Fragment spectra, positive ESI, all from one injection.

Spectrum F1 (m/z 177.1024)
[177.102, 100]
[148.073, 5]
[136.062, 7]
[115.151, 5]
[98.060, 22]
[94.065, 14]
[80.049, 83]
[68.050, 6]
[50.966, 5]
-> Tentatively cotinine, CN1C(=O)CCC1c1cccnc1 or a related isomer (C10H12N2O, [M+H]+). Elutes at 50 s.
Peak assignments: 68.050 = C4H6N+; 80.049 = C5H6N+ loss of C5H7NO; 94.065 = C6H8N+ loss of C4H5NO; 98.060 = C5H8NO+ loss of C5H5N; 177.102 = precursor
Candidates for C10H12N2O [M+H]+, with the chance of each: cotinine, CN1C(=O)CCC1c1cccnc1 (0.48); not listed (0.52)

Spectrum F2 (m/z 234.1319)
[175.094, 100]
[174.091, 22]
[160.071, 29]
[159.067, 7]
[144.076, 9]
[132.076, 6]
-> The ion is C13H17N2O2+. The selected precursor is its M+1 isotope peak. Elutes at 52 s.

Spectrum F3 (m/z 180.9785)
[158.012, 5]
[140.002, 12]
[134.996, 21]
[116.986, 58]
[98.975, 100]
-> Reads as inorganic or metal-containing ion. Elutes at 52 s.

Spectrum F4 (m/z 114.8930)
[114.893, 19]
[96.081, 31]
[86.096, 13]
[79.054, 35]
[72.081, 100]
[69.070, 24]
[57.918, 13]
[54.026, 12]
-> Unassigned. Elutes at 53 s.

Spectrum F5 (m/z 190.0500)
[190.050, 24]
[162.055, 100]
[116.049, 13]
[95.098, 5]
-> Tentatively Kynurenic acid, O=C(O)c1cc(=O)c2ccccc2[nH]1 (C10H7NO3, [M+H]+). Elutes at 53 s.
Peak assignments: 116.049 = C8H6N+ loss of C2H2O3; 162.055 = C9H8NO2+ loss of CO; 190.050 = precursor
Candidates for C10H7NO3 [M+H]+, with the chance of each: Kynurenic acid, O=C(O)c1cc(=O)c2ccccc2[nH]1 (0.60); (4-oxo-1H-quinolin-2-yl) formate, O=COc1cc(=O)c2ccccc2[nH]1 (0.05); 8-hydroxy-2-quinolinecarboxylic acid, O=C(O)c1ccc2cccc(O)c2n1 (0.03); not listed (0.32)

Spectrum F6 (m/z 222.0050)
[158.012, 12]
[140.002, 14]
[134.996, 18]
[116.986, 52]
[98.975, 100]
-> Likely calcium adduct ion: CaC6H9NO4Na+. Elutes at 54 s.

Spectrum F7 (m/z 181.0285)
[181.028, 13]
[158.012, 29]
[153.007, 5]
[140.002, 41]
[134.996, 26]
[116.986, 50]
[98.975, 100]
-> Likely calcium adduct ion: CaC6H9N2O2+. Elutes at 55 s.

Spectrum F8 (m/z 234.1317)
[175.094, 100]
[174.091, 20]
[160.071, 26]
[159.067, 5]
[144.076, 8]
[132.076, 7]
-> The ion is C13H17N2O2+. The selected precursor is its M+1 isotope peak. Elutes at 57 s.

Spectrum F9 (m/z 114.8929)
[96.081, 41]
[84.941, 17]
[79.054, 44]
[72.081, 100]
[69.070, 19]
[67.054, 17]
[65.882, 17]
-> No confident match or formula. Elutes at 57 s.

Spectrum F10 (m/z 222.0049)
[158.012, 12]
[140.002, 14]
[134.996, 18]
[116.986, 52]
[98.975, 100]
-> Likely calcium adduct ion: CaC6H9NO4Na+. Elutes at 60 s.

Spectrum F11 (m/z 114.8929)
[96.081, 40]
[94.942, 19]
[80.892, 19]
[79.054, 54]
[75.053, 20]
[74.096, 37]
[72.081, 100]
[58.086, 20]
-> Unknown. Elutes at 62 s.

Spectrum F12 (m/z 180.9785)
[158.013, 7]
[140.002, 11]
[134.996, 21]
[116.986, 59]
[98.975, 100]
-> Reads as inorganic or metal-containing ion. Elutes at 63 s.

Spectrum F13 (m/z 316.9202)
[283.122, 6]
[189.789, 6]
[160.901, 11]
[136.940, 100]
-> Reads as inorganic or metal-containing ion. Elutes at 63 s.

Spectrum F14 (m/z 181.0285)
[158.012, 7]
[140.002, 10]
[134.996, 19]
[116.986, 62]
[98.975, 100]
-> Likely calcium adduct ion: CaC6H9N2O2+. Elutes at 66 s.

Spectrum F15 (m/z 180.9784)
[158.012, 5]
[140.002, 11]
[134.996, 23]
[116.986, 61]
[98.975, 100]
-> Reads as inorganic or metal-containing ion. Elutes at 68 s.

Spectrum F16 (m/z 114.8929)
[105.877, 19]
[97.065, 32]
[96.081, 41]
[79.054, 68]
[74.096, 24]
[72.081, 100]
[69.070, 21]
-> Unknown. Elutes at 68 s.

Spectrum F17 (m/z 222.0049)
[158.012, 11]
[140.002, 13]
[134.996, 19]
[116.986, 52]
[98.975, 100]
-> Likely calcium adduct ion: CaC6H9NO4Na+. Elutes at 70 s.

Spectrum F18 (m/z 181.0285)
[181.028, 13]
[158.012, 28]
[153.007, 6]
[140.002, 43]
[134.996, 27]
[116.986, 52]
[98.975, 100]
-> Likely calcium adduct ion: CaC6H9N2O2+. Elutes at 70 s.

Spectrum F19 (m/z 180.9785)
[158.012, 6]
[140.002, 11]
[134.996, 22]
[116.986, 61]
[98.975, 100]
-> Reads as inorganic or metal-containing ion. Elutes at 73 s.

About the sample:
Mass spectrometer: Thermo Fusion
Run type: standard
Method: positive ion mode
Material: metabolite standards
Data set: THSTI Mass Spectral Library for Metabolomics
Tags: metabolomics, standards
MassIVE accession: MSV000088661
